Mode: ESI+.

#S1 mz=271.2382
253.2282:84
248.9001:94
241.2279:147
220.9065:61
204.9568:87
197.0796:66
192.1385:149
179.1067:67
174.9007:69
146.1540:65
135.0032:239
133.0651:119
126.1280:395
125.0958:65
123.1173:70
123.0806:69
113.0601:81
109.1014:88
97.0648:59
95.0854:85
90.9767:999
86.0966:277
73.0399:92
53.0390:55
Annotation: Precursor loses CH2O to 241.2279. Small ions: 146.1540 C8H20NO+, 126.1280 C8H16N+, 123.1173 C9H15+, 113.0601 C6H9O2+, 109.1014 C8H13+, 97.0648 C6H9O+, 95.0854 C7H11+, 86.0966 C5H12N+, 73.0399 C2H5N2O+, 53.0390 C4H5+. Possible markers: 86.0966 (leucine or isoleucine immonium). Retention 3.7 min.

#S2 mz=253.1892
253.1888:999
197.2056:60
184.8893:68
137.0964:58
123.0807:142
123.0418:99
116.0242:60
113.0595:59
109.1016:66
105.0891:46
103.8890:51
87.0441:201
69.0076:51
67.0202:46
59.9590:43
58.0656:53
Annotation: Small ions: 113.0595 C6H9O2+, 87.0441 C4H7O2+, 58.0656 C3H8N+. Retention 3.8 min.

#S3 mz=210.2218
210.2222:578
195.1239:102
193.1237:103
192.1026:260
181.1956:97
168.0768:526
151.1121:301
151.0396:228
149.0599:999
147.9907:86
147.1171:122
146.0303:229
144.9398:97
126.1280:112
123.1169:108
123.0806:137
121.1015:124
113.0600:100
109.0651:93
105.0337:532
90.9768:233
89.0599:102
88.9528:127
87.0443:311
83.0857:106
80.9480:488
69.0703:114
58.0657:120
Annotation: Small ions: 126.1280 C8H16N+, 123.1169 C9H15+, 83.0857 C6H11+, 69.0703 C5H9+, 58.0657 C3H8N+. Retention 3.9 min.

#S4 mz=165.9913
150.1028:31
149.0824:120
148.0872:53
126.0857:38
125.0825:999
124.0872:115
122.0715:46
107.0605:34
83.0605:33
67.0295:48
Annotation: Unassigned. Retention 7.8 min.

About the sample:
Mass spectrometer: Q Exactive
Study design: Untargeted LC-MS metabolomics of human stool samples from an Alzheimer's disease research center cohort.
Run type: blank
Data set: U19 Stanford ADRC Samples
